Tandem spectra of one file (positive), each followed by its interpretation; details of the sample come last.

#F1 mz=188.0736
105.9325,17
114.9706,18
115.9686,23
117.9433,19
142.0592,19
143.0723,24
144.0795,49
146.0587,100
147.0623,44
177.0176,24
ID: No formula scored well. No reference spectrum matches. tR 1.6 min.

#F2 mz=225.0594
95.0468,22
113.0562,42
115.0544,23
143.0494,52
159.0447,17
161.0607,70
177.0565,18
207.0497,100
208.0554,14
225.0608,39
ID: Ion C8H17O3S2+, likely [M+H]+ of C8H16O3S2; structure open. Estimated probability 0.83. tR 2.2 min.
Peak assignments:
  161.0607 C7H13O2S+ (CH4OS lost)
  177.0565 C7H13O3S+ (CH4S lost)
  207.0497 C8H15O2S2+ (H2O lost)
  225.0608 C8H17O3S2+ precursor

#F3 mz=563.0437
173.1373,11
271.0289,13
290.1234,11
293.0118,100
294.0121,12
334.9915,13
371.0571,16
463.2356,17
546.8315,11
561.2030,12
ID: Small ions: 173.1373 C7H17N4O+. No formula scored well. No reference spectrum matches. tR 2.5 min.

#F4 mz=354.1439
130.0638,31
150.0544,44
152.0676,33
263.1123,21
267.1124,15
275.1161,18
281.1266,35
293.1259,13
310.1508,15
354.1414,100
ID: Ion C19H20N3O4+, likely [M+H]+ of C19H19N3O4; structure open. Estimated probability 0.81. tR 2.7 min.
Peak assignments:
  130.0638 C9H8N+
  150.0544 C8H8NO2+
  263.1123 C14H17NO4+•
  267.1124 C16H15N2O2+ (C3H5NO2 lost)
  275.1161 C18H15N2O+ (CH5NO3 lost)
  281.1266 C17H17N2O2+ (C2H3NO2 lost)
  293.1259 C18H17N2O2+ (CH3NO2 lost)
  310.1508 C18H20N3O2+ (CO2 lost)
  354.1414 C19H20N3O4+ precursor
Possible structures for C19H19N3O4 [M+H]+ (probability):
  Cc1ncc(CO)c(C2NC(C(=O)O)Cc3c2[nH]c2ccccc32)c1O 0.46
  Cc1ncc(CO)c(C=NC(Cc2c[nH]c3ccccc23)C(=O)O)c1O 0.09
  O=C(O)C1=CC(=CC=NC(Cc2c[nH]c3ccccc23)C(=O)O)CCN1 0.03
  other 0.42

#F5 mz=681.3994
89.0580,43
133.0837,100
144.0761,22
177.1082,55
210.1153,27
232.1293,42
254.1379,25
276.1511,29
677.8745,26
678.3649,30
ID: Small ions: 89.0580 C4H9O2+. Commonly read as 89.0580 (polyethylene glycol unit), though other structures fit. No formula scored well. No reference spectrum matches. tR 3.7 min.

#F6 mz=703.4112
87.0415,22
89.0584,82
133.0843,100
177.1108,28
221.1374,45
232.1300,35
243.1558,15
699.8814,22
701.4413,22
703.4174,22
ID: Ion formula probably C32H63O16+. Another ion of the same compound would help confirm this. Estimated probability 0.73. tR 3.7 min.
Peak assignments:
  89.0584 C4H9O2+
  177.1108 C8H17O4+
  221.1374 C10H21O5+
  243.1558 C13H23O4+

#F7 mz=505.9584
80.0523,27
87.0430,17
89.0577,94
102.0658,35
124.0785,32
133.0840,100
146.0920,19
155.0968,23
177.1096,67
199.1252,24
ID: Small ions: 89.0577 C4H9O2+, 87.0430 C4H7O2+. Commonly read as 89.0577 (polyethylene glycol unit), though other structures fit. No formula scored well. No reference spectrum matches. tR 3.8 min.

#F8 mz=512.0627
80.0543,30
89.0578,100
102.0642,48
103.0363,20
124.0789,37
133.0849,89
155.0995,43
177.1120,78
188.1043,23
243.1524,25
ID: Small ions: 102.0642 C3H8N3O+, 89.0578 C4H9O2+. Commonly read as 89.0578 (polyethylene glycol unit), though other structures fit. No formula scored well. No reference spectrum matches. tR 4.0 min.

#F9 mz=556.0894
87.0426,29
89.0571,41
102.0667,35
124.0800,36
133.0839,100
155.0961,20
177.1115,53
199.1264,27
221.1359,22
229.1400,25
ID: Small ions: 87.0426 C4H7O2+. No formula scored well. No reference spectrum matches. tR 4.1 min.

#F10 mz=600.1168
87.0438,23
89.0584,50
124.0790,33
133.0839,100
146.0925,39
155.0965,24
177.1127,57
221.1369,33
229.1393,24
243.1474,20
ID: Small ions: 89.0584 C4H9O2+, 87.0438 C4H7O2+. Commonly read as 89.0584 (polyethylene glycol unit), though other structures fit. No formula scored well. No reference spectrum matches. tR 4.1 min.

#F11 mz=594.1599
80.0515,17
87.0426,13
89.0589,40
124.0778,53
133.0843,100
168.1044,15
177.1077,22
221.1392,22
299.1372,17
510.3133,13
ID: Small ions: 89.0589 C4H9O2+, 87.0426 C4H7O2+. Commonly read as 89.0589 (polyethylene glycol unit), though other structures fit. No formula scored well. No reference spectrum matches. tR 4.3 min.

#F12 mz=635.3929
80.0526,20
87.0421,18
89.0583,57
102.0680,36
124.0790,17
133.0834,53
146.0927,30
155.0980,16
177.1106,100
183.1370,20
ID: Small ions: 89.0583 C4H9O2+, 87.0421 C4H7O2+. Commonly read as 89.0583 (polyethylene glycol unit), though other structures fit. No formula scored well. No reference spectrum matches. tR 4.6 min.

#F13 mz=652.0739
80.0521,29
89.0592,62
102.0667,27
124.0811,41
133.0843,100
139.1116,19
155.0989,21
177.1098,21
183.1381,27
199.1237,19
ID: Small ions: 139.1116 C9H15O+, 89.0592 C4H9O2+. Commonly read as 89.0592 (polyethylene glycol unit), though other structures fit. No formula scored well. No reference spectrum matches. tR 4.6 min.

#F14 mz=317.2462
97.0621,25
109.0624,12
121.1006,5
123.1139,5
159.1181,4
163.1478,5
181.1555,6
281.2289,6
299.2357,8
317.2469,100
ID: The ion is C21H33O2+. tR 5.2 min.

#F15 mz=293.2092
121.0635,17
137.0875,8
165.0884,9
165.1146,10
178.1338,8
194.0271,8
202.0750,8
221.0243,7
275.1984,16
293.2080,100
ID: Ion formula probably C18H29O3+. A better scan would help confirm this. tR 5.5 min.

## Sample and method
Source: Homo sapiens
Instrument: maXis impact HD
Sample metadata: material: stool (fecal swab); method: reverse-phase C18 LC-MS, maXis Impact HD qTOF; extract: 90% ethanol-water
Project: American Gut Phase 1 - Metabolomics
